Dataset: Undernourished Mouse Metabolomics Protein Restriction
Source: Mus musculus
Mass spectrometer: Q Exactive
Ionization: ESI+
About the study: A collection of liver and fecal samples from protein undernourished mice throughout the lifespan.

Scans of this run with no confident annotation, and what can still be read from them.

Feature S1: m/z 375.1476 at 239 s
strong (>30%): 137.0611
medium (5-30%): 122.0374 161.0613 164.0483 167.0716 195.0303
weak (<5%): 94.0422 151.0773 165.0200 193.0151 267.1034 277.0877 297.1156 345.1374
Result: Ion formula C20H23O7+; adduct and structure open. A better scan would help confirm this.
Fragment ions: 345.1374: C19H21O6+ loss of CH2O; 297.1156: C18H17O4+ loss of C2H6O3; 277.0877: C18H13O3+ loss of C2H10O4; 195.0303: C9H7O5+ loss of C11H16O2; 167.0716: C9H11O3+; 165.0200: C8H5O4+; 161.0613: C10H9O2+; 137.0611: C8H9O2+

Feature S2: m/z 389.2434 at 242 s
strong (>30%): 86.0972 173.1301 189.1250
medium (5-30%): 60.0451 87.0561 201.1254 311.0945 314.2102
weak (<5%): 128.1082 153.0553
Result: C17H33N4O6+; most likely C17H32N4O6 as [M+H]+. No structure assigned. Class: Polypeptides.
Fragment ions: 314.2102: C15H28N3O4+ loss of C2H5NO2; 201.1254: C9H17N2O3+ loss of C8H16N2O3; 189.1250: C8H17N2O3+; 173.1301: C8H17N2O2+; 128.1082: C7H14NO+; 87.0561: C3H7N2O+; 86.0972: C5H12N+; 60.0451: C2H6NO+

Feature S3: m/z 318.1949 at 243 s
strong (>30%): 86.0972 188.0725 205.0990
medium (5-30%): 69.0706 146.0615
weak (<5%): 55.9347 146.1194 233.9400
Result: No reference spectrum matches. Formula: undetermined. Small ions: 86.0972 C5H12N+, 69.0706 C5H9+. Often a marker: 86.0972 (leucine or isoleucine immonium); isomers are possible.
